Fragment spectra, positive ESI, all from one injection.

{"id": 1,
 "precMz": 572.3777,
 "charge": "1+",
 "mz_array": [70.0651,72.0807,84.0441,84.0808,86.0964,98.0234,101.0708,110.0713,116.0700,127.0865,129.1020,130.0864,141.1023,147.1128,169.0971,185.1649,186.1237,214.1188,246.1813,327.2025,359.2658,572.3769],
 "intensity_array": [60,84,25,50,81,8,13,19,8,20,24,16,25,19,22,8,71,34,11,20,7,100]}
Low-mass fragments fit 169.0971 C8H13N2O2+, 147.1128 C6H15N2O2+, 141.1023 C7H13N2O+, 130.0864 C6H12NO2+, 129.1020 C6H13N2O+, 127.0865 C6H11N2O+, 116.0700 C5H10NO2+, 110.0713 C5H8N3+, 101.0708 C4H9N2O+, 98.0234 C4H4NO2+, 86.0964 C5H12N+, 84.0808 C5H10N+, 84.0441 C4H6NO+, 72.0807 C4H10N+, 70.0651 C4H8N+. Possible markers: 110.0713 (histidine immonium), 86.0964 (leucine or isoleucine immonium), 84.0808 (lysine or pipecolate immonium). RT 3.2 min.

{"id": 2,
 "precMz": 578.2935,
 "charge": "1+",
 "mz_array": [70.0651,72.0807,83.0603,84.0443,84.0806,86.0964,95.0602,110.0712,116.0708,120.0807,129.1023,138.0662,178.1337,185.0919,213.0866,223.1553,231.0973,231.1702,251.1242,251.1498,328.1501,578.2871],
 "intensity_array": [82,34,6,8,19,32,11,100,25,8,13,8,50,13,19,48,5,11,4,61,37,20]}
Likely formula C26H39N7O8 ([M+H]+, ion C26H40N7O8+). Class: Polypeptides. Confidence 0.84. RT 3.3 min.
Peak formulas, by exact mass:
578.2871: C26H40N7O8+ precursor
251.1498: C12H19N4O2+
231.1702: C11H23N2O3+
231.0973: C9H15N2O5+
223.1553: C11H19N4O+
213.0866: C9H13N2O4+
185.0919: C8H13N2O3+
178.1337: C10H16N3+
138.0662: C6H8N3O+
129.1023: C6H13N2O+
120.0807: C8H10N+
116.0708: C5H10NO2+
110.0712: C5H8N3+
95.0602: C5H7N2+
86.0964: C5H12N+
84.0806: C5H10N+
84.0443: C4H6NO+
83.0603: C4H7N2+
72.0807: C4H10N+
70.0651: C4H8N+

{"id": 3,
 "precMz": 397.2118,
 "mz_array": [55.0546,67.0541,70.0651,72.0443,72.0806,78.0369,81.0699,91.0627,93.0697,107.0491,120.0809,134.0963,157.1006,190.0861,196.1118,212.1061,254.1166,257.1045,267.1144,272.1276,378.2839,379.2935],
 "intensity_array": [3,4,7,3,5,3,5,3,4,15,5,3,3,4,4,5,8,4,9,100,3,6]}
Ranked ion formulas (unconfirmed): C23H29N2O4+ 0.68. The first would be C23H28N2O4 as [M+H]+. If C23H29N2O4+: fragment formulas: 272.1276 C16H18NO3+, 254.1166 C16H16NO2+, 212.1061 C14H14NO+, 190.0861 C11H12NO2+, 120.0809 C8H10N+, 107.0491 C7H7O+, 93.0697 C7H9+, 81.0699 C6H9+, 72.0806 C4H10N+, 70.0651 C4H8N+. RT 5.5 min.

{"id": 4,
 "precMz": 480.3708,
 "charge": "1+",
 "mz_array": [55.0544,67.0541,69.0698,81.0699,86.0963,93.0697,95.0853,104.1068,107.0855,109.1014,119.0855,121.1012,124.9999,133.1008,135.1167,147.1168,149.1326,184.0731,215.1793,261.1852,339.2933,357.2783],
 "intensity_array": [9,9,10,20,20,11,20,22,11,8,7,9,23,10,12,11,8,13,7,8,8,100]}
Low-mass fragments fit 149.1326 C11H17+, 147.1168 C11H15+, 135.1167 C10H15+, 133.1008 C10H13+, 121.1012 C9H13+, 119.0855 C9H11+, 109.1014 C8H13+, 107.0855 C8H11+, 104.1068 C5H14NO+, 95.0853 C7H11+, 93.0697 C7H9+, 86.0963 C5H12N+, 81.0699 C6H9+, 69.0698 C5H9+, 67.0541 C5H7+, 55.0544 C4H7+. Possible markers: 104.1068 (choline). RT 8.1 min.

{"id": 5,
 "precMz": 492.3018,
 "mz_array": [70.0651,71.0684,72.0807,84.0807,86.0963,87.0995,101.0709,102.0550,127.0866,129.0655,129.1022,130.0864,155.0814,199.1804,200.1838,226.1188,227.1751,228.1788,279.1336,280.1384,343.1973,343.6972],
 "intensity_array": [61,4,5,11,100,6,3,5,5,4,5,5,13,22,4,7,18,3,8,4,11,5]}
Low-mass fragments fit 155.0814 C7H11N2O2+, 86.0963 C5H12N+, 84.0807 C5H10N+, 70.0651 C4H8N+. Possible markers: 86.0963 (leucine or isoleucine immonium), 70.0651 (proline immonium). Ranked ion formulas (unconfirmed): C21H42N5O8+ 0.20. RT 3.9 min.

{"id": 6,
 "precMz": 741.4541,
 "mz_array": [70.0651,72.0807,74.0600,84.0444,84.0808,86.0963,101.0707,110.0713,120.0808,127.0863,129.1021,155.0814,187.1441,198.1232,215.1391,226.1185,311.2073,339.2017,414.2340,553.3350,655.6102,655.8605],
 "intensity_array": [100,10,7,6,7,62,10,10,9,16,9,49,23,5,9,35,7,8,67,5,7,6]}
Tentative composition C34H61N8O10+. Confidence 0.68. RT 4.4 min.
Peak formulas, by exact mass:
226.1185: C10H16N3O3+
215.1391: C10H19N2O3+
198.1232: C9H16N3O2+
187.1441: C9H19N2O2+
155.0814: C7H11N2O2+
129.1021: C6H13N2O+
127.0863: C6H11N2O+
120.0808: C8H10N+
110.0713: C5H8N3+
101.0707: C4H9N2O+
86.0963: C5H12N+
84.0808: C5H10N+
84.0444: C4H6NO+
74.0600: C3H8NO+
72.0807: C4H10N+
70.0651: C4H8N+

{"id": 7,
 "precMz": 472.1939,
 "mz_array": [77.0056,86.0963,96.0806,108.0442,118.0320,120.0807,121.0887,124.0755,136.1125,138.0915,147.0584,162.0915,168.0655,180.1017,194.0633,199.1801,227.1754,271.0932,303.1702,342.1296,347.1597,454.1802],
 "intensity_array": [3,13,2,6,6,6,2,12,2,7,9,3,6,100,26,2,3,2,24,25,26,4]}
Low-mass fragments fit 168.0655 C8H10NO3+, 138.0915 C8H12NO+, 124.0755 C7H10NO+, 120.0807 C8H10N+, 108.0442 C6H6NO+, 86.0963 C5H12N+. Ranked ion formulas (unconfirmed): C21H34N3O5S2+ 0.17. RT 4.9 min.

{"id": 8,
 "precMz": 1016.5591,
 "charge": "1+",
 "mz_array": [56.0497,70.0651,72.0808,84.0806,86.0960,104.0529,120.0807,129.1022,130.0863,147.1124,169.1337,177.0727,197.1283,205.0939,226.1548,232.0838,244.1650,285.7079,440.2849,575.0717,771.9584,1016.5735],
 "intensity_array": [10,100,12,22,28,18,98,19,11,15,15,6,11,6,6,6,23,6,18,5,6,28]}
Low-mass fragments fit 169.1337 C9H17N2O+, 147.1124 C6H15N2O2+, 130.0863 C6H12NO2+, 129.1022 C6H13N2O+, 120.0807 C8H10N+, 86.0960 C5H12N+, 84.0806 C5H10N+, 72.0808 C4H10N+, 70.0651 C4H8N+, 56.0497 C3H6N+. Possible markers: 120.0807 (phenylalanine immonium), 86.0960 (leucine or isoleucine immonium), 84.0806 (lysine or pipecolate immonium). RT 4.4 min.

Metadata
Species: Mus musculus
MS platform: Q Exactive
Preparation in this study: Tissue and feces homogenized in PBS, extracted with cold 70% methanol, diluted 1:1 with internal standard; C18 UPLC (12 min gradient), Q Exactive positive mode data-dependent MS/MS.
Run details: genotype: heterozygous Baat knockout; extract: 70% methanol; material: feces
Study: BAAT knockout mouse metabolome
Tags: Mouse, bile acid, BAAT
